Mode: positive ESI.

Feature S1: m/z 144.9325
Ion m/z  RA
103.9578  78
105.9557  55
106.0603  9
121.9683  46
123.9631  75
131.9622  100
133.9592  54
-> Reads as inorganic or metal-containing ion. Retention 8.0 min.

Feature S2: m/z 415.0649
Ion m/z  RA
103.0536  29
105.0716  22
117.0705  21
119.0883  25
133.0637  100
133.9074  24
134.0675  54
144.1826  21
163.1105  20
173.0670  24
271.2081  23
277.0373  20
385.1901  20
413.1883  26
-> Tentative composition C23H21Cl2OS+. This scan alone may not settle the call. Much of the strong signal is not assigned to this ion. Retention 5.6 min.

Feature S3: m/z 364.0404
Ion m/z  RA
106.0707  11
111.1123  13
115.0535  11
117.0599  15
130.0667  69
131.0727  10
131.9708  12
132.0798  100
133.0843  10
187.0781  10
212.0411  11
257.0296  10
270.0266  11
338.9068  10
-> Formula candidates: C15H14N3O4S2+ (83% of fragment height). Retention 3.6 min.

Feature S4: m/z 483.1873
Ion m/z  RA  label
112.0561  37
132.0778  100  C7H11NNa+
144.0798  53
159.0989  34
161.0227  42
162.0573  34  C9H8NO2+
187.0833  38  C9H12N2NaO+
225.0291  39
232.9832  32
241.8733  33
281.9584  38
285.1120  36
302.8896  35
321.0800  34  C19H13O5+
-> [M+Na]+ of C27H28N2O5; a weak lead is Cc1c(OCC(=O)N2CC3CC(C2)c2cccc(=O)n2C3)ccc2c3c(c(=O)oc12)CCCC3 or something close to it. This ion alone may not settle the call. Retention 4.6 min.

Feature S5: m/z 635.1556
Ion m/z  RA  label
109.1010  27  C8H13+
131.0850  29
148.8416  26
179.1281  30  C8H19O4+
187.0788  25
205.0851  38
226.9516  67
233.0768  62  C11H14NaO4+
251.0910  100
325.2841  31
554.4045  26
575.3495  33
632.4349  38
633.4196  70
-> Tentative composition C27H32NaO16+. This scan alone may not settle the call. Retention 7.7 min.

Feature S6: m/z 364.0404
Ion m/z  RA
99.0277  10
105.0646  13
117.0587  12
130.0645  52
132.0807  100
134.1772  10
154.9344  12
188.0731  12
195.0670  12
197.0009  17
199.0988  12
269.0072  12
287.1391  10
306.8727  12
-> Low-mass fragments fit 105.0646 C3H9N2O2+. Formula candidates: C15H14N3O4S2+ (79% of fragment height). Retention 3.6 min.

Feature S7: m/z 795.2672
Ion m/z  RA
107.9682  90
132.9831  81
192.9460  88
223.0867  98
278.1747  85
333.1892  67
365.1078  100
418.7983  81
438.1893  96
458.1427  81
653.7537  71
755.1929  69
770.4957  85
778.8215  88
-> Tentative composition C42H44NaO14+. This ion alone may not settle the call. Much of the strong signal is not assigned to this ion. Retention 5.8 min.

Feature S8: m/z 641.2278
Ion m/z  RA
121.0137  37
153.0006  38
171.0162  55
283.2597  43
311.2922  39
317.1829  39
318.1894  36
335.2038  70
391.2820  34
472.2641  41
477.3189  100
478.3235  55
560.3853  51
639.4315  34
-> Not annotated. Retention 8.0 min.

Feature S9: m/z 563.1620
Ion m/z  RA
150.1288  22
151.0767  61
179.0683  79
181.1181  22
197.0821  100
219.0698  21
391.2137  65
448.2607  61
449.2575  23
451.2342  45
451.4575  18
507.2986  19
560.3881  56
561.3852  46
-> Low-mass fragments fit 150.1288 C10H16N+. Retention 7.9 min.

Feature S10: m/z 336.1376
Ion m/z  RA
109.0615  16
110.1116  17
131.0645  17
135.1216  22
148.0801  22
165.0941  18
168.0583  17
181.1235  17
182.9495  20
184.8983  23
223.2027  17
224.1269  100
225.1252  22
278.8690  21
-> Formula candidates: C16H22N3O3S+ (62% of fragment height). Retention 7.1 min.

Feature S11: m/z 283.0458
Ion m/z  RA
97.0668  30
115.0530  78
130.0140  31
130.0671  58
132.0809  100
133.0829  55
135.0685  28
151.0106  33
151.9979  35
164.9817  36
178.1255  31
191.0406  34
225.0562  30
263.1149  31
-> Low-mass fragments fit 97.0668 C6H9O+. Retention 3.7 min.

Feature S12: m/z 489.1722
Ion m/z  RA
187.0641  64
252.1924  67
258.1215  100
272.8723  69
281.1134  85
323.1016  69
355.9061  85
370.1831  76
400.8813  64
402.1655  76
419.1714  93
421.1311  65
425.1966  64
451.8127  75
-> No annotation. Retention 5.9 min.

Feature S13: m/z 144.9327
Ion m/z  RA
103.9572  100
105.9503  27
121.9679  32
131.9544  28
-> Reads as inorganic or metal-containing ion. Retention 8.0 min.

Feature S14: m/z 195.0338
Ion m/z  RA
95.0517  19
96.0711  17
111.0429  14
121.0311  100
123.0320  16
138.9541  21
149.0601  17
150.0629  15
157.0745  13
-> Formula candidates: C7H7N4OS+ (52% of fragment height). Retention 5.5 min.

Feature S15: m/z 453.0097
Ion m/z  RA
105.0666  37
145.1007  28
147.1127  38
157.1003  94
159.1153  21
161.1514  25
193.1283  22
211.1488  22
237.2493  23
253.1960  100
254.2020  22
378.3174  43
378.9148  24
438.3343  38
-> No annotation. Retention 5.5 min.

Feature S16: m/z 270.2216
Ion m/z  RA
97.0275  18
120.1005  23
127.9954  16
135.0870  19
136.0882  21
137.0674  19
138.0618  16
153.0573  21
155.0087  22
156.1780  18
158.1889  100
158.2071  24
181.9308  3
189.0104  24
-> Low-mass fragments fit 158.1889 C10H24N+. Retention 5.4 min.

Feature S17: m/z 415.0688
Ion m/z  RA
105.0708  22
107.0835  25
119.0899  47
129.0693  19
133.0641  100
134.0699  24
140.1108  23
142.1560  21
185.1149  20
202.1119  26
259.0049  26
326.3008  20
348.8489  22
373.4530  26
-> Tentative composition C23H21Cl2OS+. This scan alone may not settle the call. Much of the strong signal is not assigned to this ion. Retention 5.8 min.

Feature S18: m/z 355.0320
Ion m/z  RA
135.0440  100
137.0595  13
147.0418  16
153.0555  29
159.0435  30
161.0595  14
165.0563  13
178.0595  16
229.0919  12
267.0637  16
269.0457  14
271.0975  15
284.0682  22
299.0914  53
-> Likely calcium adduct ion: CaC13H15O9+. Retention 5.2 min.

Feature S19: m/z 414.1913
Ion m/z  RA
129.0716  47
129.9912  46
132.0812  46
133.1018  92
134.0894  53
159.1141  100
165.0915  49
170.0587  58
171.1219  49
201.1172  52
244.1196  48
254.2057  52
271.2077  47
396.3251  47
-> Tentative composition C23H28NO6+. This scan alone may not settle the call. Much of the strong signal is not assigned to this ion. Retention 4.6 min.

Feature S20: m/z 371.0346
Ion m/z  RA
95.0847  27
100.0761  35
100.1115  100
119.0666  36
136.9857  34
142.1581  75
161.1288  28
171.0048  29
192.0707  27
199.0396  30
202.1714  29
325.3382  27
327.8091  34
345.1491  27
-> Low-mass fragments fit 142.1581 C9H20N+, 100.1115 C6H14N+. Retention 6.2 min.

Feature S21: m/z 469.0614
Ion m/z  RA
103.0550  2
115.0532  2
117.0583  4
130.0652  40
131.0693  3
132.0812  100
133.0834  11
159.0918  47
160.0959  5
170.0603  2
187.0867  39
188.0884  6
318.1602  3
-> Formula candidates: C20H13N4O10+ (88% of fragment height). Retention 4.3 min.

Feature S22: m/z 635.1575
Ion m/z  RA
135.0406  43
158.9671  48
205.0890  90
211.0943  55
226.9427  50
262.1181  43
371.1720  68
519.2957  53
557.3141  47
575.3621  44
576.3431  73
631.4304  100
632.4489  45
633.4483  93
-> Tentative composition C27H32NaO16+. This scan alone may not settle the call. Much of the strong signal is not assigned to this ion. Retention 7.7 min.

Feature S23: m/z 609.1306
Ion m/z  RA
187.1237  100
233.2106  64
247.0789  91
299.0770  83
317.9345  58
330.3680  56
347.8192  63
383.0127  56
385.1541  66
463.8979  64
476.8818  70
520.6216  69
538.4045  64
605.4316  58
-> Formula candidates: C27H31O12P2+ (51% of fragment height). Retention 6.6 min.

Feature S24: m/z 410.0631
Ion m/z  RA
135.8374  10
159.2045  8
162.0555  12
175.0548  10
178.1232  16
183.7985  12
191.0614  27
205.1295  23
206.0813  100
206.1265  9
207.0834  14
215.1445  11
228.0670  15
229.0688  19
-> Formula candidates: C15H21KN3O4S2+ (76% of fragment height). Top candidate: [M+K]+ of C15H21N3O4S2. If C15H21KN3O4S2+: assigned ions: 206.0813 C11H12NO3+, 191.0614 C13H7N2+, 178.1232 C11H16NO+, 162.0555 C9H8NO2+. Retention 3.9 min.

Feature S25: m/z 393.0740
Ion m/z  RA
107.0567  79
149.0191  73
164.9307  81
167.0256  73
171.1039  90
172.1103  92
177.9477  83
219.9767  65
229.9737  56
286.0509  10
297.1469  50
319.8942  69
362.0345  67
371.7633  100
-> Tentative composition C20H14ClN4O3+. This scan alone may not settle the call. Retention 3.2 min.

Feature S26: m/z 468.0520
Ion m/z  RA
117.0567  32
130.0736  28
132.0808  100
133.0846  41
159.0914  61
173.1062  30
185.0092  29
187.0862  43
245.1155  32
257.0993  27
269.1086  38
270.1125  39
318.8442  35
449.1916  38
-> Formula candidates: C18H18N3O8S2+ (77% of fragment height). Retention 4.5 min.

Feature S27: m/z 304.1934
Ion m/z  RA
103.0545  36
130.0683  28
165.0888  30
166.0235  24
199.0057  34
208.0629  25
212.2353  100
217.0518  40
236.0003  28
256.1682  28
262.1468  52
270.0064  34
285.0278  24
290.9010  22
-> Losses from the precursor: C3H6 to 262.1468. Retention 5.6 min.

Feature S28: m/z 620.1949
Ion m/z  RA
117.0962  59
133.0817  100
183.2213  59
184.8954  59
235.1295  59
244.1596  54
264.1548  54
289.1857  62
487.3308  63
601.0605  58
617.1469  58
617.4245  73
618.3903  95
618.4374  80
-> Tentative composition C27H35NNaO14+. This ion alone may not settle the call. Retention 8.0 min.

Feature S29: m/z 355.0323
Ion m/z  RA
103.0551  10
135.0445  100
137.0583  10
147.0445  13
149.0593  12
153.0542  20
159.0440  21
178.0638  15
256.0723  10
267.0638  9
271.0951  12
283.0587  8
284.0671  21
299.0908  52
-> Likely calcium adduct ion: CaC13H15O9+. Retention 5.2 min.

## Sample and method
Mass spectrometer: maXis
Run type: standard
Method: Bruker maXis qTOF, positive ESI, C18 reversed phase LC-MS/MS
Material: natural product library compound MLS001158468
Data set: NIH Natural Products Library
